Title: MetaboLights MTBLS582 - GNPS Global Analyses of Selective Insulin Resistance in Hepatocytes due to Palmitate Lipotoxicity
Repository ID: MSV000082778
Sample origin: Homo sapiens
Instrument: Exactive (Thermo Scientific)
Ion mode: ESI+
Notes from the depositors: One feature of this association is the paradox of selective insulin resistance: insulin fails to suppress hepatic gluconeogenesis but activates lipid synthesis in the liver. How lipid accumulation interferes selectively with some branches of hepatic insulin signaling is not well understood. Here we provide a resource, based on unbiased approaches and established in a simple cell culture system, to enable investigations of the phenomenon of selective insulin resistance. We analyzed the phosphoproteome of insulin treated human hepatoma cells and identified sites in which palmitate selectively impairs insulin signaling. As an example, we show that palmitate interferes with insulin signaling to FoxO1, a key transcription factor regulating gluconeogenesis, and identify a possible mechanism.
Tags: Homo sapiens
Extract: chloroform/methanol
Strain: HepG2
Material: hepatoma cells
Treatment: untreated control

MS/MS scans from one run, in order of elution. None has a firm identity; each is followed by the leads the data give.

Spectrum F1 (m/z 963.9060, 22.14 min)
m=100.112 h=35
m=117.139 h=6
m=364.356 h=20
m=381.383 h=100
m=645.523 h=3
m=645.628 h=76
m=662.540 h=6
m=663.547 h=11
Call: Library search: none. No formula scored well. Fragments with one fitting formula: 117.139 C6H17N2+, 100.112 C6H14N+.

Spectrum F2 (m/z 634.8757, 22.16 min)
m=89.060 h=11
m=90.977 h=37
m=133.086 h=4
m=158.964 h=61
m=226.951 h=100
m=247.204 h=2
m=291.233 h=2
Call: Reads as inorganic or metal-containing ion.

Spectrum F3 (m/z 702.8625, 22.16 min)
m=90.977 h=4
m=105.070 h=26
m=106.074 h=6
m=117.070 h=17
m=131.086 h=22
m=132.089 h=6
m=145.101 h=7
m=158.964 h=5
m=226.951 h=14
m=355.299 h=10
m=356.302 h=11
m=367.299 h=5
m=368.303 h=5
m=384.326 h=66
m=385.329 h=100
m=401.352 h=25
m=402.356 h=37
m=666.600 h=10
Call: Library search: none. No formula scored well. Fragments with one fitting formula: 117.070 C9H9+, 105.070 C8H9+.

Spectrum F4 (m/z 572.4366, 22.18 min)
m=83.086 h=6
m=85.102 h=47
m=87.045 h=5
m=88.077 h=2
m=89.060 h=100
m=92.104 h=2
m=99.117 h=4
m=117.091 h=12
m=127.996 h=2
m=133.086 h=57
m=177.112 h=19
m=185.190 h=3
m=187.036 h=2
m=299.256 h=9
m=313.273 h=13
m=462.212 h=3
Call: Tentatively CCCCCCCCCCOCCOCCOCCOCCOCCOCCOCCOCCOCCO or a related isomer (C28H58O10, [M+NH4]+). Likely class: Organooxygen compounds.
Structure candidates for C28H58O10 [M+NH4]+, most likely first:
- 32% CCCCCCCCCCOCCOCCOCCOCCOCCOCCOCCOCCOCCO
- 4% CC(C)CCCCCCCOCCOCCOCCOCCOCCOCCOCCOCCOCCO
- 64% something else
Peak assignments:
- 177.112: C8H17O4+
- 133.086: C6H13O3+
- 117.091: C6H13O2+
- 89.060: C4H9O2+
- 87.045: C4H7O2+
- 85.102: C6H13+
- 83.086: C6H11+

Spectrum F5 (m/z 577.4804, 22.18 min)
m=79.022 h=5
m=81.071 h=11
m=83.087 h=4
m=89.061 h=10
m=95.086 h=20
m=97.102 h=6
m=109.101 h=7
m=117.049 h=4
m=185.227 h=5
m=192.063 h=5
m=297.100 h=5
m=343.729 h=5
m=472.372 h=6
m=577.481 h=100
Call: Best ion formula, uncertain: C34H66NaO5+.
Peak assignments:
- 577.481: C34H66NaO5+ precursor
- 185.227: C13H29+
- 109.101: C8H13+
- 97.102: C7H13+
- 95.086: C7H11+
- 83.087: C6H11+
- 81.071: C6H9+

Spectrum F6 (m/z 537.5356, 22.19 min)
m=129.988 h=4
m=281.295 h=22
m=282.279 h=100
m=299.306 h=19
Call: Composition C34H69N2O2+; not identified further.

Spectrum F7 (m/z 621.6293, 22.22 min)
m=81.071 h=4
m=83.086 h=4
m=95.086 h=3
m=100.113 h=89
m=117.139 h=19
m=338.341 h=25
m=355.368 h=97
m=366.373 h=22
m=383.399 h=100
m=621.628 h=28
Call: Likely formula C40H80N2O2 ([M+H]+, ion C40H81N2O2+).

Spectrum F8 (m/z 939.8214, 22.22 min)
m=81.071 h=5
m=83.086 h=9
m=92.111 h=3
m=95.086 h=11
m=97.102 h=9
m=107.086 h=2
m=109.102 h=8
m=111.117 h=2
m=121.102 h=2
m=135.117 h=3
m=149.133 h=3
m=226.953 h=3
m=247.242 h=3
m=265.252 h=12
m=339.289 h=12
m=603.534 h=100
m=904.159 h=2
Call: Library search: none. No formula scored well. Fragments with one fitting formula: 109.102 C8H13+, 97.102 C7H13+, 95.086 C7H11+, 83.086 C6H11+.

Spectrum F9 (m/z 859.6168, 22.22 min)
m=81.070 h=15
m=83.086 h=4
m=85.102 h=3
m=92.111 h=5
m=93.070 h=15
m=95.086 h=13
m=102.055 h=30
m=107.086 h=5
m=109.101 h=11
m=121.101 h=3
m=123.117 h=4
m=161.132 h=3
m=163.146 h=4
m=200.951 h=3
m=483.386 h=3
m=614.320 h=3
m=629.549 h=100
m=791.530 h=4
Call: A weak lead: PS 40:3, C46H84NO10P, [M+NH4]+.
Peak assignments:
- 629.549: C36H73N2O6+
- 123.117: C9H15+
- 109.101: C8H13+
- 107.086: C8H11+
- 102.055: C4H8NO2+
- 95.086: C7H11+
- 93.070: C7H9+
- 83.086: C6H11+
- 81.070: C6H9+

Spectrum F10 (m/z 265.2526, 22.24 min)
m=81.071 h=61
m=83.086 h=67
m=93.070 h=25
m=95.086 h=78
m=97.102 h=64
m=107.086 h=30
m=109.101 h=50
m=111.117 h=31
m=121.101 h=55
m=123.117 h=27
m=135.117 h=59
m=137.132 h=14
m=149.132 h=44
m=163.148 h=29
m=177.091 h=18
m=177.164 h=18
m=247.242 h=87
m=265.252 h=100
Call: Composition C18H33O+; not identified further. Likely class: Fatty Acyls.
Peak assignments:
- 265.252: C18H33O+ precursor
- 177.164: C13H21+ loss of C5H12O
- 163.148: C12H19+ loss of C6H14O
- 149.132: C11H17+ loss of C7H16O
- 137.132: C10H17+ loss of C8H16O
- 135.117: C10H15+ loss of C8H18O
- 123.117: C9H15+ loss of C9H18O
- 121.101: C9H13+ loss of C9H20O
- 111.117: C8H15+ loss of C10H18O
- 109.101: C8H13+ loss of C10H20O
- 107.086: C8H11+ loss of C10H22O
- 97.102: C7H13+ loss of C11H20O
- 95.086: C7H11+ loss of C11H22O
- 93.070: C7H9+ loss of C11H24O
- 83.086: C6H11+ loss of C12H22O
- 81.071: C6H9+ loss of C12H24O

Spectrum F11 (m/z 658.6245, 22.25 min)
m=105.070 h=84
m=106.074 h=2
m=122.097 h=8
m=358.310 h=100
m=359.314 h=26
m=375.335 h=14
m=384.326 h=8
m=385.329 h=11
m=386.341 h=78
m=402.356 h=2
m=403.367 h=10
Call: Best ion formula, uncertain: C42H80N3O2+. Another ion of the same compound would help confirm this.

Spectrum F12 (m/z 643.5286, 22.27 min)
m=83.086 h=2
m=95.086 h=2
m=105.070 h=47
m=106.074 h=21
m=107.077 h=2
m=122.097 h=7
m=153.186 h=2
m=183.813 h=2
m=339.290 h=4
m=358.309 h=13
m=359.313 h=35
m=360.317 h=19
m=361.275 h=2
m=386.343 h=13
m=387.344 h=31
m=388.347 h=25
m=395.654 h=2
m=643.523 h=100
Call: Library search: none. No formula scored well. Fragments with one fitting formula: 122.097 C8H12N+, 105.070 C8H9+.

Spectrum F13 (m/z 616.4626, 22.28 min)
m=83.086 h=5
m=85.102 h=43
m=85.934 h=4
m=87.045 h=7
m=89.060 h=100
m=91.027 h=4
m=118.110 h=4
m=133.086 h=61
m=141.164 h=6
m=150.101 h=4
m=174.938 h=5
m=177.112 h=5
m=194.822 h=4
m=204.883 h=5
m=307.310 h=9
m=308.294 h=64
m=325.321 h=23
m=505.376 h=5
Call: Tentatively CCCCCCCCCCOCCOCCOCCOCCOCCOCCOCCOCCOCCOCCO or a related isomer (C30H62O11, [M+NH4]+). Likely class: Organooxygen compounds.
Structure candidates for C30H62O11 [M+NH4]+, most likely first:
- 35% CCCCCCCCCCOCCOCCOCCOCCOCCOCCOCCOCCOCCOCCO
- 65% something else
Peak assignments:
- 505.376: C27H53O8+ loss of C3H13NO3
- 177.112: C8H17O4+
- 141.164: C10H21+
- 133.086: C6H13O3+
- 89.060: C4H9O2+
- 87.045: C4H7O2+
- 85.102: C6H13+
- 83.086: C6H11+

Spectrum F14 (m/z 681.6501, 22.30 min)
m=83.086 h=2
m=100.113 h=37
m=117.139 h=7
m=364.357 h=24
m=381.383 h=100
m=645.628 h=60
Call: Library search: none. No formula scored well. Fragments with one fitting formula: 117.139 C6H17N2+, 100.113 C6H14N+.

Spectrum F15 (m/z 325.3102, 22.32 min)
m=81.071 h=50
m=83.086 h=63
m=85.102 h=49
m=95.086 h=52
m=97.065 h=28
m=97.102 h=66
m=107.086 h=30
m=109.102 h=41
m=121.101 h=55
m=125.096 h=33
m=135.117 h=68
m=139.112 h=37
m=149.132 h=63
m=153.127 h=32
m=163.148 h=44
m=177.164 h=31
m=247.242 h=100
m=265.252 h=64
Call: Composition C21H41O2+; not identified further. Likely class: Fatty Acyls.
Peak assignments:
- 177.164: C13H21+ loss of C8H20O2
- 163.148: C12H19+ loss of C9H22O2
- 153.127: C10H17O+ loss of C11H24O
- 149.132: C11H17+ loss of C10H24O2
- 139.112: C9H15O+ loss of C12H26O
- 135.117: C10H15+ loss of C11H26O2
- 125.096: C8H13O+
- 121.101: C9H13+
- 109.102: C8H13+
- 107.086: C8H11+
- 97.102: C7H13+
- 97.065: C6H9O+
- 95.086: C7H11+
- 85.102: C6H13+
- 83.086: C6H11+
- 81.071: C6H9+

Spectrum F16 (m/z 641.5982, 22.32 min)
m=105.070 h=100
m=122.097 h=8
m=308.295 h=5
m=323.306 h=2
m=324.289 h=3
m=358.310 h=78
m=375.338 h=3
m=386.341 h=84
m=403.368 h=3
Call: Likely formula C42H76N2O2 ([M+H]+, ion C42H77N2O2+).

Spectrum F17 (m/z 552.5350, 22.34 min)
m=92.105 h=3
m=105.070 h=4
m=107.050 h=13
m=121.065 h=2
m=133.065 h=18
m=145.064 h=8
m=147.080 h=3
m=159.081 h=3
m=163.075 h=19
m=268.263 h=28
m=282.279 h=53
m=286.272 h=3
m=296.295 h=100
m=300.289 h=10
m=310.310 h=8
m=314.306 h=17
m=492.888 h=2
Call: Likely formula C35H69NO3 ([M+H]+, ion C35H70NO3+).

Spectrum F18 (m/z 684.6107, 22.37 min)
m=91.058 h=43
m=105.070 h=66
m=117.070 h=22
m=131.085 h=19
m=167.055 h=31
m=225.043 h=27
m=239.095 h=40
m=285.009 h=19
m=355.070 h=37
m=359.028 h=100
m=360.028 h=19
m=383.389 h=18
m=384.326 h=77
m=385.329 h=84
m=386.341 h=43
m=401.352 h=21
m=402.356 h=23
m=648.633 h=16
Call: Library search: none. No formula scored well. Fragments with one fitting formula: 117.070 C9H9+, 105.070 C8H9+.

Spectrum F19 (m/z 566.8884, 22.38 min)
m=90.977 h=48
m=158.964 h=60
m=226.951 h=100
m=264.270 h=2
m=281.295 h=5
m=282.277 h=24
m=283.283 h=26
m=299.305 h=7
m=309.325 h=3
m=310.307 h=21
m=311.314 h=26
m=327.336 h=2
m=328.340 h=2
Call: Reads as salt cluster ion (C8O8F12Na5+).

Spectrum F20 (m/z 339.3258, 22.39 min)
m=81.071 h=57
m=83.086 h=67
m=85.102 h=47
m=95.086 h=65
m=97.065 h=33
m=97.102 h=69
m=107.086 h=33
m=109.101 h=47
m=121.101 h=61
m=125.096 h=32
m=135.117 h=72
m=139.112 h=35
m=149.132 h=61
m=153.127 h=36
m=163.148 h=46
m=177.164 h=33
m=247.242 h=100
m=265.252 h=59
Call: Composition C22H43O2+; not identified further. Likely class: Fatty Acyls.
Peak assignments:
- 177.164: C13H21+ loss of C9H22O2
- 163.148: C12H19+ loss of C10H24O2
- 153.127: C10H17O+ loss of C12H26O
- 149.132: C11H17+ loss of C11H26O2
- 139.112: C9H15O+
- 135.117: C10H15+
- 125.096: C8H13O+
- 121.101: C9H13+
- 109.101: C8H13+
- 107.086: C8H11+
- 97.102: C7H13+
- 97.065: C6H9O+
- 95.086: C7H11+
- 85.102: C6H13+
- 83.086: C6H11+
- 81.071: C6H9+

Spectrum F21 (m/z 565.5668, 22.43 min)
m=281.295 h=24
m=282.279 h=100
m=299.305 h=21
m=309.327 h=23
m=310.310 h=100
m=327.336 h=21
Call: Composition C36H73N2O2+; not identified further.

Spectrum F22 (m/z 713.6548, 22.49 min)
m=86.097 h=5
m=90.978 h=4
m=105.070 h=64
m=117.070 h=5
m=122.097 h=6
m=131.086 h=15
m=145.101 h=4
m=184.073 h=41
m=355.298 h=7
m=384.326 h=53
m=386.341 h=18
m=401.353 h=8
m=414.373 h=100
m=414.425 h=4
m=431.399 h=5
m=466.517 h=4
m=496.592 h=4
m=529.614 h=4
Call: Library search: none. No formula scored well. Fragments with one fitting formula: 131.086 C10H11+, 122.097 C8H12N+, 117.070 C9H9+, 105.070 C8H9+.

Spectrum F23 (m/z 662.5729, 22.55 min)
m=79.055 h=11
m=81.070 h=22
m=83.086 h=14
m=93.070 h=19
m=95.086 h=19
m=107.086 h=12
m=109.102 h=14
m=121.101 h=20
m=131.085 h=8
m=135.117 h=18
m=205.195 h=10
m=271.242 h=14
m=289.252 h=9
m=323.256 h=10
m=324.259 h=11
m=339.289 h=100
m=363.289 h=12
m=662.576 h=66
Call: Composition C41H76NO5+; not identified further.
Peak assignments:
- 662.576: C41H76NO5+ precursor
- 205.195: C15H25+
- 135.117: C10H15+
- 131.085: C10H11+
- 121.101: C9H13+
- 109.102: C8H13+
- 107.086: C8H11+
- 95.086: C7H11+
- 93.070: C7H9+
- 83.086: C6H11+
- 81.070: C6H9+
- 79.055: C6H7+

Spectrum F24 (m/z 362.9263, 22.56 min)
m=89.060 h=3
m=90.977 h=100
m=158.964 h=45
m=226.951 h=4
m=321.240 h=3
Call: Reads as salt cluster ion (C5H5O10Na6+).

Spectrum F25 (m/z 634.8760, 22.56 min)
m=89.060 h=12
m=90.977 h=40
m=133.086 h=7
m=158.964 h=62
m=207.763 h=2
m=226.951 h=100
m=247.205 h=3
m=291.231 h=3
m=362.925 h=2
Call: Reads as inorganic or metal-containing ion.
